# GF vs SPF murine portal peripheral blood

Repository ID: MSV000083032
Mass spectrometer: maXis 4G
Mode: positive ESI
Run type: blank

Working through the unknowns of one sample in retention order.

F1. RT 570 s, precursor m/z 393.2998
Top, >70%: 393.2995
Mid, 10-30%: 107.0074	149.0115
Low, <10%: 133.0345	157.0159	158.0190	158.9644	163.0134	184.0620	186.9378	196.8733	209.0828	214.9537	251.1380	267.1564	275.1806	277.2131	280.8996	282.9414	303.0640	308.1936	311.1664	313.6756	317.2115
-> Ion formula probably C22H42NaO4+. Another ion of the same compound would help confirm this.

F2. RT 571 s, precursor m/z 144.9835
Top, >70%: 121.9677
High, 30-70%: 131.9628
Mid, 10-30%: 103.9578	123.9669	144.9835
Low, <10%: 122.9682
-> Ion formula probably C5H2N2NaS+. This spectrum alone may not be enough to confirm it. Much of the strong signal is not assigned to this ion.

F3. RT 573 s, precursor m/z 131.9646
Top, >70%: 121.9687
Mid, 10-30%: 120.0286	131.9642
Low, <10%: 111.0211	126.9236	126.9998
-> Reads as inorganic or metal-containing ion. A better scan would help confirm this. Confidence 0.68.

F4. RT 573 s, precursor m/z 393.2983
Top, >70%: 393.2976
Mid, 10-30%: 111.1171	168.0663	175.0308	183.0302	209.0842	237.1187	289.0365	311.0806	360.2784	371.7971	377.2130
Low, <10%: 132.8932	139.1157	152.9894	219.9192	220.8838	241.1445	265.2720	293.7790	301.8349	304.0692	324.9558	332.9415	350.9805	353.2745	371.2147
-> Ion formula probably C22H42NaO4+. Another ion of the same compound would help confirm this. Much of the strong signal is not assigned to this ion.

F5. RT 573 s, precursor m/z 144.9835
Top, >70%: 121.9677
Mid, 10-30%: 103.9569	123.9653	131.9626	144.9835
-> Ion formula probably C5H2N2NaS+. This spectrum alone may not be enough to confirm it. Much of the strong signal is not assigned to this ion.

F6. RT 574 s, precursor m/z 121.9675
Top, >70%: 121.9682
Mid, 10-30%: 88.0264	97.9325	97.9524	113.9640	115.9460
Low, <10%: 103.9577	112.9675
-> Reads as inorganic or metal-containing ion. Confidence 0.65.

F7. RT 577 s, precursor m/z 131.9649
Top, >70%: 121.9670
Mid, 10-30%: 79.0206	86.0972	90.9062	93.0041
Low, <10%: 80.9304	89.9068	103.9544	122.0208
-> Reads as inorganic or metal-containing ion. Confidence 0.80.

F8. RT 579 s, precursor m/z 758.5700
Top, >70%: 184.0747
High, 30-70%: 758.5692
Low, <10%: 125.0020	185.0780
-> Tentatively the lipid PC 34:2 (C42H80NO8P, [M+H]+). Confidence 0.54.
Peak formulas, by exact mass: 184.0747: C5H15NO4P+ | 758.5692: C42H81NO8P+ (precursor)
